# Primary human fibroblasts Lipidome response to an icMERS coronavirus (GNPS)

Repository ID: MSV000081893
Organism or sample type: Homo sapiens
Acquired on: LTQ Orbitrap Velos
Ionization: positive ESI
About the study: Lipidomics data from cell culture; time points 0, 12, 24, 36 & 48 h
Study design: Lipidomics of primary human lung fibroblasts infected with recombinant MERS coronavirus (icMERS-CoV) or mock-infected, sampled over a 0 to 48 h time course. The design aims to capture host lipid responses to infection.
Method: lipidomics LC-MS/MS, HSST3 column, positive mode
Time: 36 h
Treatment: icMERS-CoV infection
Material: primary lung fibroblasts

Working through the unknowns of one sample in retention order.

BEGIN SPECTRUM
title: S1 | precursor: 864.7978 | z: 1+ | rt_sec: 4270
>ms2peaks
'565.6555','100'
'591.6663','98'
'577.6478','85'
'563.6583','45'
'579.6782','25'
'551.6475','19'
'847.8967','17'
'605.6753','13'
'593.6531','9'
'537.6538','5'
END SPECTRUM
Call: Tentative composition C54H106NO6+.

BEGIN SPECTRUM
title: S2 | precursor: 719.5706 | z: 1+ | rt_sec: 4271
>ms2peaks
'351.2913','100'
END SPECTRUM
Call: Tentative composition C49H76NaO2+. This ion alone may not settle the call. Some main peaks are unassigned, so the spectrum may be mixed.

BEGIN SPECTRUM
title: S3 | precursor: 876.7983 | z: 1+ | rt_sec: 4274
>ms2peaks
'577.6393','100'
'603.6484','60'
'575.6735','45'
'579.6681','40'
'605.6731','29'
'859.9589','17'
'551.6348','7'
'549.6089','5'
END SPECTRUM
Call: Ion formula C55H106NO6+; adduct and structure open. A better scan would help confirm this.

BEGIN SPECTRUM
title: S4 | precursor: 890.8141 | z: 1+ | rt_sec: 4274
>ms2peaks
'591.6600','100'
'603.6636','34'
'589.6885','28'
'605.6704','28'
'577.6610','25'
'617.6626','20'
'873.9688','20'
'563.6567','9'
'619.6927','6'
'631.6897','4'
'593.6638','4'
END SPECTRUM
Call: Fragments: 617.6626 C43H85O+, 577.6610 C41H85+. Tentative composition C56H108NO6+.

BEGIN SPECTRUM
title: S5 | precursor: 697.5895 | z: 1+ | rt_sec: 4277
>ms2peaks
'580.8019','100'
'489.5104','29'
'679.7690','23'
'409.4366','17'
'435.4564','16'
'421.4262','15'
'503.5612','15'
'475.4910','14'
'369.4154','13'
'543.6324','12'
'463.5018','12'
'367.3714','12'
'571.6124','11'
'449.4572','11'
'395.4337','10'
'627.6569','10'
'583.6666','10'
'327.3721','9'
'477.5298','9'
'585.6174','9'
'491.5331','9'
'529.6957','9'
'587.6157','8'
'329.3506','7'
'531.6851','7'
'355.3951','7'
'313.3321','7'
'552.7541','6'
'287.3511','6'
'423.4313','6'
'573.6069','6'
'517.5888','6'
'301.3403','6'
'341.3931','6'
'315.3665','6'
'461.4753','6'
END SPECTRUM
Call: Tentative composition C49H77O2+. This ion alone may not settle the call. Some main peaks are unassigned, so the spectrum may be mixed.

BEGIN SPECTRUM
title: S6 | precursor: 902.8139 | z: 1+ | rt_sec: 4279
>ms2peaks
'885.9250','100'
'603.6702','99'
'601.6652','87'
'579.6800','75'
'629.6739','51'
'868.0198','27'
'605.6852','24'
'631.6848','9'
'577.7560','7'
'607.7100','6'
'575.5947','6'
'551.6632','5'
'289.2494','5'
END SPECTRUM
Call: Fragments: 601.6652 C43H85+, 289.2494 C20H33O+. Tentative composition C57H108NO6+.

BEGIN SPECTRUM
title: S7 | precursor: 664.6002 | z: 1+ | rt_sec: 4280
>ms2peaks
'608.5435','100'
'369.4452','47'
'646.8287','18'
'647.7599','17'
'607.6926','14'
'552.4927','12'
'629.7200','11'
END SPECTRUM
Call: Tentative composition C45H78NO2+. A better scan would help confirm this.

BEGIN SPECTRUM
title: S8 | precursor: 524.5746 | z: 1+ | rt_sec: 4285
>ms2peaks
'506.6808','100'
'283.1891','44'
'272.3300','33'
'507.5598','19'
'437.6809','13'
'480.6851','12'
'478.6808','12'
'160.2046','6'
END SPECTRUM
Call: Tentative composition C35H74NO+. A better scan would help confirm this.

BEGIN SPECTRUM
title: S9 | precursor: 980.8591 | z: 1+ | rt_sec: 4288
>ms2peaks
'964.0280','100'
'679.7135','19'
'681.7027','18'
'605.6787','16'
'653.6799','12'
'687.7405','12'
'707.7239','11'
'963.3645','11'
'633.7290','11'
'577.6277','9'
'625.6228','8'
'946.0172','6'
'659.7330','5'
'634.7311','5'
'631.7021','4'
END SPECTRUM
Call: Fragments: 679.7135 C49H91+, 653.6799 C43H89O3+. Tentative composition C63H114NO6+. Some main peaks are unassigned, so the spectrum may be mixed.

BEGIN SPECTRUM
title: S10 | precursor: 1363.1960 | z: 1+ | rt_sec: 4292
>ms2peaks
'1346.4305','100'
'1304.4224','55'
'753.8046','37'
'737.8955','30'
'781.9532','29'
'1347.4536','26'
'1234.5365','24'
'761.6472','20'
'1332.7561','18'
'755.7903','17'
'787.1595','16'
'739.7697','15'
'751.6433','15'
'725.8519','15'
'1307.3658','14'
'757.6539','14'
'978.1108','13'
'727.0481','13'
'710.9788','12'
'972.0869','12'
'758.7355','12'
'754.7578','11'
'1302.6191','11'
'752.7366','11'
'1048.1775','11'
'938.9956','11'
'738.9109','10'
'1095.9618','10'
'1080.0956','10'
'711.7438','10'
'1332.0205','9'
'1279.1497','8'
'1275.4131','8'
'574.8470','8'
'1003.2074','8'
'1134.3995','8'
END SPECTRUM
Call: Ion formula C94H156NO4+; adduct and structure open. This ion alone may not settle the call. Some main peaks are unassigned, so the spectrum may be mixed.

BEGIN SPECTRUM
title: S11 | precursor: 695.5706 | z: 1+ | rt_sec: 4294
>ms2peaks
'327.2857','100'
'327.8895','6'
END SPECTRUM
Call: Ion formula C47H76NaO2+; adduct and structure open. A better scan would help confirm this. Some main peaks are unassigned, so the spectrum may be mixed.

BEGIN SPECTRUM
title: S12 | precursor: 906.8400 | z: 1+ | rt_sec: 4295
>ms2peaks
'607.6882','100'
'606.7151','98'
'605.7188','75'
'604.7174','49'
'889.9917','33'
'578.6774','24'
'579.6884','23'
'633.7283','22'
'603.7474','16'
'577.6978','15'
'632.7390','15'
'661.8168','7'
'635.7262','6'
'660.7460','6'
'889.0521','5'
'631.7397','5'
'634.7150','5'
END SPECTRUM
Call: Tentative composition C57H112NO6+. A better scan would help confirm this.

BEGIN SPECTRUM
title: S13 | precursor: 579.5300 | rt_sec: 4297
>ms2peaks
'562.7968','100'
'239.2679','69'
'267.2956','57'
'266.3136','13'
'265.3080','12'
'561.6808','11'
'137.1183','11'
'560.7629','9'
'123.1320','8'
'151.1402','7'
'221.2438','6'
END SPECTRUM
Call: Tentative composition C37H71O4+. A better scan would help confirm this.

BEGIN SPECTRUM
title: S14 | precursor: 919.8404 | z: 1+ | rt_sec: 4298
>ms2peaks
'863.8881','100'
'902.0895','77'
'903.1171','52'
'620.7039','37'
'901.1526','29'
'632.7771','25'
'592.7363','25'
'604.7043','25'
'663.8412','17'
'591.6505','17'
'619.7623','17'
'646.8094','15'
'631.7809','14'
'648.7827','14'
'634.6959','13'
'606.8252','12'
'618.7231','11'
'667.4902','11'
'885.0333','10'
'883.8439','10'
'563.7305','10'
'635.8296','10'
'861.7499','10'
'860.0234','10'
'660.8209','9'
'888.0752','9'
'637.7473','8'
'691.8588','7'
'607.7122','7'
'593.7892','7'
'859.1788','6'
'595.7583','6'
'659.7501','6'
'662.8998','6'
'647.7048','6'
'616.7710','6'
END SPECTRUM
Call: Tentative composition C57H111N2O6+. This ion alone may not settle the call.

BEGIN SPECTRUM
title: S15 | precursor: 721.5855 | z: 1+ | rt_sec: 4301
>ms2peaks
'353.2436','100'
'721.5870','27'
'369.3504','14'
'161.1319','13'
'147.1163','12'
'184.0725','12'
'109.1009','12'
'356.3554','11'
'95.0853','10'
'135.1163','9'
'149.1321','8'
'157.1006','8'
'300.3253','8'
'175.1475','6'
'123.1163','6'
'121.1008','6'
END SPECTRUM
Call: A weak lead: CE 22:5, C49H78O2, [M+Na]+.

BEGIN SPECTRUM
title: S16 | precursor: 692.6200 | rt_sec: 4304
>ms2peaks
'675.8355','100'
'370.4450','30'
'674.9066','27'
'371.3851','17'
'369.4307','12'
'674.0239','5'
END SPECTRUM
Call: Tentative composition C43H82NO5+. A better scan would help confirm this.
